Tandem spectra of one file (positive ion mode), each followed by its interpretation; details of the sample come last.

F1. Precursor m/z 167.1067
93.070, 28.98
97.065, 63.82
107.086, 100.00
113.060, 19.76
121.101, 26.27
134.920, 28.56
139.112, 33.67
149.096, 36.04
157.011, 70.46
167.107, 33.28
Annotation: Low-mass fragments fit 149.096 C10H13O+, 139.112 C9H15O+, 113.060 C6H9O2+, 107.086 C8H11+, 97.065 C6H9O+, 93.070 C7H9+. No formula scored well. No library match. RT 132 s.

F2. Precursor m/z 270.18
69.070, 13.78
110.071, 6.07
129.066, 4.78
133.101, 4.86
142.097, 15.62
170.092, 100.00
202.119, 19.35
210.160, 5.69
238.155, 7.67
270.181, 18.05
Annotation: Low-mass fragments fit 170.092 C7H12N3O2+, 142.097 C6H12N3O+, 110.071 C5H8N3+, 69.070 C5H9+. No formula scored well. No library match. RT 135 s.

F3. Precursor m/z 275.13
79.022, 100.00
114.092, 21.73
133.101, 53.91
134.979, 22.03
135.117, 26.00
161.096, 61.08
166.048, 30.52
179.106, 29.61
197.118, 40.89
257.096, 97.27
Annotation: No formula scored well. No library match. RT 135 s.

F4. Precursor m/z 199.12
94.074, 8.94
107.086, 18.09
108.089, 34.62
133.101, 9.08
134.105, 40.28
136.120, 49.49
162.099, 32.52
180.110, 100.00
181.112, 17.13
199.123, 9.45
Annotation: Low-mass fragments fit 107.086 C8H11+. No formula scored well. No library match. RT 136 s.

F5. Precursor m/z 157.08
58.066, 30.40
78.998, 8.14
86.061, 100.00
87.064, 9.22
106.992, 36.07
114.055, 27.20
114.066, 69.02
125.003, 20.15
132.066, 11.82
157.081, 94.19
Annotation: Ion formula probably C6H10N3O2+. What was isolated is the M+1 isotope of that ion. Confidence 0.81. RT 137 s.

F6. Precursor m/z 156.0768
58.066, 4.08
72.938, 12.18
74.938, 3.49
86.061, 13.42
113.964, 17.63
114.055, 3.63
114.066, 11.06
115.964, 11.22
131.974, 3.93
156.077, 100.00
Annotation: Low-mass fragments fit 114.066 C4H8N3O+, 114.055 C5H8NO2+, 86.061 C4H8NO+, 58.066 C3H8N+. No formula scored well. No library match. RT 139 s.

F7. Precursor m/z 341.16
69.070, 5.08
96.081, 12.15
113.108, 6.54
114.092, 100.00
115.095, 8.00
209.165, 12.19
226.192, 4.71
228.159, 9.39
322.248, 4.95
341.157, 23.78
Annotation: Low-mass fragments fit 114.092 C6H12NO+, 113.108 C6H13N2+, 96.081 C6H10N+, 69.070 C5H9+. No formula scored well. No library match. RT 140 s.

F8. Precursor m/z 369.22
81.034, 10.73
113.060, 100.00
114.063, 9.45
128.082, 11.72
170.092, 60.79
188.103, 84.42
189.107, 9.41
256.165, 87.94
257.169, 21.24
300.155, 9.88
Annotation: Likely formula C18H29N3O5 ([M+H]+, ion C18H30N3O5+). What was isolated is the M+1 isotope of that ion. Confidence 0.70. RT 141 s.

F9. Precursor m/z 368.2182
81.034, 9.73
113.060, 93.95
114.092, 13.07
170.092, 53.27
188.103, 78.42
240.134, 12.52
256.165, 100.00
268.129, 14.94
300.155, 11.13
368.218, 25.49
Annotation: Low-mass fragments fit 170.092 C7H12N3O2+, 114.092 C6H12NO+, 113.060 C6H9O2+, 81.034 C5H5O+. No formula scored well. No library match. RT 143 s.

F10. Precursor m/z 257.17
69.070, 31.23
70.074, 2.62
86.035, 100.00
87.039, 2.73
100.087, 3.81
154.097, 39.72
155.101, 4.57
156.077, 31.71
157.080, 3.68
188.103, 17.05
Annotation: Low-mass fragments fit 156.077 C6H10N3O2+, 154.097 C7H12N3O+, 69.070 C5H9+. No formula scored well. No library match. RT 148 s.

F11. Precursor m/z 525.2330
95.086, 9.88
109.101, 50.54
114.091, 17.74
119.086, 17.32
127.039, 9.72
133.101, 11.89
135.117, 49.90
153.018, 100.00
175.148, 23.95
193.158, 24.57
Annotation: Low-mass fragments fit 119.086 C9H11+, 114.091 C6H12NO+, 109.101 C8H13+, 95.086 C7H11+. No formula scored well. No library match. RT 149 s.

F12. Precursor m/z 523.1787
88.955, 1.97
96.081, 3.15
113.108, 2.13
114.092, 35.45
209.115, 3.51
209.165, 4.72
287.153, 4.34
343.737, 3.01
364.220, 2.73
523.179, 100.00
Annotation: Low-mass fragments fit 114.092 C6H12NO+, 113.108 C6H13N2+, 96.081 C6H10N+. No formula scored well. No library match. RT 155 s.

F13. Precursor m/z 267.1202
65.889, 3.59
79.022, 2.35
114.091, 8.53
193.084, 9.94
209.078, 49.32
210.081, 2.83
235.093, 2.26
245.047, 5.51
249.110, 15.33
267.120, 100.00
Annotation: Low-mass fragments fit 114.091 C6H12NO+. No formula scored well. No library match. RT 158 s.

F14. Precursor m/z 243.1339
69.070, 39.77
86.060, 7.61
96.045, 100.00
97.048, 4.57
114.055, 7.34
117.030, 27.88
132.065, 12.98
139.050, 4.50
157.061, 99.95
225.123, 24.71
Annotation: Low-mass fragments fit 157.061 C6H9N2O3+, 132.065 C5H10NO3+, 114.055 C5H8NO2+, 96.045 C5H6NO+, 86.060 C4H8NO+, 69.070 C5H9+. No formula scored well. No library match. RT 159 s.

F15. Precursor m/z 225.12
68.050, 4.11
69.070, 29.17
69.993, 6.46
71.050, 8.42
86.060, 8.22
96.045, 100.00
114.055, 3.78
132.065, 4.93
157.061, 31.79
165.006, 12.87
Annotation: Low-mass fragments fit 86.060 C4H8NO+, 71.050 C4H7O+, 69.070 C5H9+. No formula scored well. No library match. RT 159 s.

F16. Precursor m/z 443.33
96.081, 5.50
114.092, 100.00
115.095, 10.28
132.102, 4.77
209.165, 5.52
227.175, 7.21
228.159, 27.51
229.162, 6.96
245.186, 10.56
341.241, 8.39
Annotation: Likely formula C23H43N3O5 ([M+H]+, ion C23H44N3O5+). What was isolated is the M+1 isotope of that ion. Confidence 0.72. RT 162 s.

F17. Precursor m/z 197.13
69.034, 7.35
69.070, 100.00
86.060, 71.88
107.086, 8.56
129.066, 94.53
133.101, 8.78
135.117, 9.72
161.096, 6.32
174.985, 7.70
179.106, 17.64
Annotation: Low-mass fragments fit 129.066 C5H9N2O2+, 107.086 C8H11+, 86.060 C4H8NO+, 69.070 C5H9+, 69.034 C4H5O+. No formula scored well. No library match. RT 162 s.

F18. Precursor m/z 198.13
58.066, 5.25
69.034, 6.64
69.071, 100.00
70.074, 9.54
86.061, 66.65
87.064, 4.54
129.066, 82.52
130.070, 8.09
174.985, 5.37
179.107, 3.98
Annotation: Low-mass fragments fit 69.071 C5H9+. No formula scored well. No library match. RT 164 s.

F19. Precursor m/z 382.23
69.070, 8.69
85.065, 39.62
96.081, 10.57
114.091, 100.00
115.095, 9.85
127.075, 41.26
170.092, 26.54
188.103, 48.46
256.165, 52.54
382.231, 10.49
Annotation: Low-mass fragments fit 170.092 C7H12N3O2+, 127.075 C7H11O2+, 114.091 C6H12NO+, 96.081 C6H10N+, 85.065 C5H9O+, 69.070 C5H9+. No formula scored well. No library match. RT 166 s.

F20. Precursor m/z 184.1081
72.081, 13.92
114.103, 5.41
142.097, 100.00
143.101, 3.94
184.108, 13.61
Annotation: Low-mass fragments fit 142.097 C6H12N3O+, 114.103 C5H12N3+, 72.081 C4H10N+. No formula scored well. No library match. RT 169 s.

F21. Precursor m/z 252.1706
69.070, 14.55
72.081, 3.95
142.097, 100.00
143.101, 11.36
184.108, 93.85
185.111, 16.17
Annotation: Low-mass fragments fit 142.097 C6H12N3O+, 69.070 C5H9+. No formula scored well. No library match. RT 169 s.

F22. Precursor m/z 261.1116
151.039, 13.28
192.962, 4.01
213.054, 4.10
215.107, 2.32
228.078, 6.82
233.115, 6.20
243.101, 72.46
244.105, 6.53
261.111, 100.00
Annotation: No formula scored well. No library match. RT 172 s.

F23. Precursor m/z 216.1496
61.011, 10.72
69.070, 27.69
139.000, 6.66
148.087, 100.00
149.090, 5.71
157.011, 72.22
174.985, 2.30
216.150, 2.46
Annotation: Low-mass fragments fit 148.087 C8H10N3+, 69.070 C5H9+. No formula scored well. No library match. RT 174 s.

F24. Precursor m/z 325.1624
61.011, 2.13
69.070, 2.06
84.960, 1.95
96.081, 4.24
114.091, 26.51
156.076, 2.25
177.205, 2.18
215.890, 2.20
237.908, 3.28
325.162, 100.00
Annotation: Low-mass fragments fit 114.091 C6H12NO+, 96.081 C6H10N+, 69.070 C5H9+. No formula scored well. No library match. RT 175 s.

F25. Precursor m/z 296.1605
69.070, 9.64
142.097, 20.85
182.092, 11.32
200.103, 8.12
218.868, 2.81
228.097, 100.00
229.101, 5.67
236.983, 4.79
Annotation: Low-mass fragments fit 142.097 C6H12N3O+, 69.070 C5H9+. No formula scored well. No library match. RT 177 s.

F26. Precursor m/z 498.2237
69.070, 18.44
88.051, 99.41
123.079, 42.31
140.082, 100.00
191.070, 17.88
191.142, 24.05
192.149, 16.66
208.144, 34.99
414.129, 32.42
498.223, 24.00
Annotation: Low-mass fragments fit 140.082 C6H10N3O+, 69.070 C5H9+. No formula scored well. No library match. RT 177 s.

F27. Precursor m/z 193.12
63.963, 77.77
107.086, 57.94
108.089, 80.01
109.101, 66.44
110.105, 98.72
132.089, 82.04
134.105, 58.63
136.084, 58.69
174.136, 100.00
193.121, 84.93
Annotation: Low-mass fragments fit 109.101 C8H13+. No formula scored well. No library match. RT 177 s.

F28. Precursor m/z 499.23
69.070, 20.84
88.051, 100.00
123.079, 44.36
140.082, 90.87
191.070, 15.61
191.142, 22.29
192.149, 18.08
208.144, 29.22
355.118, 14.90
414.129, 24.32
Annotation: Low-mass fragments fit 140.082 C6H10N3O+, 69.070 C5H9+. No formula scored well. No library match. RT 177 s.

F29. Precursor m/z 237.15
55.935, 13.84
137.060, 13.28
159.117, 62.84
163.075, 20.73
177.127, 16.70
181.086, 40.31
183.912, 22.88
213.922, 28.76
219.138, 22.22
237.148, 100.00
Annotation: Low-mass fragments fit 159.117 C12H15+. No formula scored well. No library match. RT 180 s.

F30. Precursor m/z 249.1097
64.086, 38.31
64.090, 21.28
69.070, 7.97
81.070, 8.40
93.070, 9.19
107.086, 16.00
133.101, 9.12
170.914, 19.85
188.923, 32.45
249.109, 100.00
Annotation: Low-mass fragments fit 107.086 C8H11+, 93.070 C7H9+, 81.070 C6H9+, 69.070 C5H9+. No formula scored well. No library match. RT 180 s.

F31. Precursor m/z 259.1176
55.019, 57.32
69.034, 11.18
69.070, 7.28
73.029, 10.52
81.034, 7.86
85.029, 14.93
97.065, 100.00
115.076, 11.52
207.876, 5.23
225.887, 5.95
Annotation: Low-mass fragments fit 115.076 C6H11O2+, 97.065 C6H9O+, 85.029 C4H5O2+, 81.034 C5H5O+, 73.029 C3H5O2+, 69.070 C5H9+, 69.034 C4H5O+, 55.019 C3H3O+. No formula scored well. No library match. RT 182 s.

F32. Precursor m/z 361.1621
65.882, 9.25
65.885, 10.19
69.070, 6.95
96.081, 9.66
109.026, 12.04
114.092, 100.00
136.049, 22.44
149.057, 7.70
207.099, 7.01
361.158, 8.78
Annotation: Low-mass fragments fit 114.092 C6H12NO+, 96.081 C6H10N+, 69.070 C5H9+. No formula scored well. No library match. RT 187 s.

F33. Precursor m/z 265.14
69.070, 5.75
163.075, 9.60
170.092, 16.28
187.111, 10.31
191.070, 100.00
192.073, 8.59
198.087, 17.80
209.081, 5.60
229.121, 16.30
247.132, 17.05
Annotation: Low-mass fragments fit 69.070 C5H9+. No formula scored well. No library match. RT 188 s.

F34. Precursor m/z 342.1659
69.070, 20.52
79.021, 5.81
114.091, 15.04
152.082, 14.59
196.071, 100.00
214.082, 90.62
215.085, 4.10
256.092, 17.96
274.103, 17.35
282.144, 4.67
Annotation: Low-mass fragments fit 152.082 C7H10N3O+, 114.091 C6H12NO+, 69.070 C5H9+. No formula scored well. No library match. RT 189 s.

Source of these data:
Sample origin: Euphorbiaceae
Acquired on: Q-Exactive Plus
Preparation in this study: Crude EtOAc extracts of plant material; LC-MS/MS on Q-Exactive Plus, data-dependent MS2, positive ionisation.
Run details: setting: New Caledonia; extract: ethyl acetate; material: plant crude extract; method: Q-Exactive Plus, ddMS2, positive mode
Data set: New Caledonian Euphorbiaceae part2
MassIVE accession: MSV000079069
